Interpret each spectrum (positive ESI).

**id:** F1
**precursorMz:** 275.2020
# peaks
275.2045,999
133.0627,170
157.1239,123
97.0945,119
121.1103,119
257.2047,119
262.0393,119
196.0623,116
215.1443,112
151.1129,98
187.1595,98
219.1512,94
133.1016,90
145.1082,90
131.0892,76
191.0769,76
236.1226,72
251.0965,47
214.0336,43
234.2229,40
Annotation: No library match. Formula: undetermined. Retention time: 4.2 min.

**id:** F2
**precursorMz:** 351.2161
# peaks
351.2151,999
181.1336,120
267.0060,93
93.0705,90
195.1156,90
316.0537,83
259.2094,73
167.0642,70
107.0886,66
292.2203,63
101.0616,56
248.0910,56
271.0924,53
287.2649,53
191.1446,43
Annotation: Ion formula probably C20H31O5+. A better scan would help confirm this. Retention time: 4.1 min.

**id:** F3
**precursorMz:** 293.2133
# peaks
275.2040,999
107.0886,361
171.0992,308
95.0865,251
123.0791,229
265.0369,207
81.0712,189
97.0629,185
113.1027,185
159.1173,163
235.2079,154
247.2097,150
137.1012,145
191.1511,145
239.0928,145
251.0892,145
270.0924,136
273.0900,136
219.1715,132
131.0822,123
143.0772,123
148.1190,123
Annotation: The ion is C18H29O3+. A better scan would help confirm this. Some main peaks are unassigned, so the spectrum may be mixed. Retention time: 4.1 min.

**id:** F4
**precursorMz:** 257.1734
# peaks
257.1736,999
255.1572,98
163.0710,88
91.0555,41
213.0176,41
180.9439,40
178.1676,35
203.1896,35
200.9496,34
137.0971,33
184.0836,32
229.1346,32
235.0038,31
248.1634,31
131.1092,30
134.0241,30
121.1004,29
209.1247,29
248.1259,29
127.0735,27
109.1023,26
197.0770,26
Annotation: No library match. Formula: undetermined. Retention time: 4.1 min.

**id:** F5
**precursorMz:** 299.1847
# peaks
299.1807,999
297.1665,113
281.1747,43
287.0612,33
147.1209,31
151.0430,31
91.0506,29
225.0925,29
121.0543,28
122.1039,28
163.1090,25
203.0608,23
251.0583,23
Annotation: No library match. Formula: undetermined. Precursor loses H2O to 281.1747. Retention time: 4.0 min.

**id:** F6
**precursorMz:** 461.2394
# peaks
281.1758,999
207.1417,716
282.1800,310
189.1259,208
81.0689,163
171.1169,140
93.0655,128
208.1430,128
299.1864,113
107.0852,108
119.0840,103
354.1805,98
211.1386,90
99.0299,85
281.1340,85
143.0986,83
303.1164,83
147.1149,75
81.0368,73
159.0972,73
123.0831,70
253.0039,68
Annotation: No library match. Formula: undetermined. Precursor loses C6H10O5 to 299.1864, C6H12O6 to 281.1758. Retention time: 4.0 min.

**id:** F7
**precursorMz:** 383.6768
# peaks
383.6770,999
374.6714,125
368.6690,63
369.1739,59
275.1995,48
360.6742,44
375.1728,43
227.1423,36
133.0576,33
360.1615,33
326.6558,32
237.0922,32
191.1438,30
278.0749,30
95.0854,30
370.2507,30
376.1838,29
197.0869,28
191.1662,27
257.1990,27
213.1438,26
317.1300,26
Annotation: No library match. Formula: undetermined. Retention time: 3.9 min.

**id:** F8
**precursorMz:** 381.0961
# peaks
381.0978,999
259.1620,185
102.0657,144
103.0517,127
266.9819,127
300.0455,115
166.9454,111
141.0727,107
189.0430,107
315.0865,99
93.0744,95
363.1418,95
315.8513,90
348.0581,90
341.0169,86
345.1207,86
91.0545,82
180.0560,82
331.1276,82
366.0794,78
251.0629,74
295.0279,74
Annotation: Ion formula probably C19H18NaO7+. A better scan would help confirm this. Retention time: 4.0 min.

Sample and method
Source: Citrus sinensis
Instrument: maXis 4G
Study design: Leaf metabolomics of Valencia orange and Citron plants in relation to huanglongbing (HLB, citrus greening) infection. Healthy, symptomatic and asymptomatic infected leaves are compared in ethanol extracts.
Sample metadata: material: leaf; extract: ethanol; strain: Valencia orange
Data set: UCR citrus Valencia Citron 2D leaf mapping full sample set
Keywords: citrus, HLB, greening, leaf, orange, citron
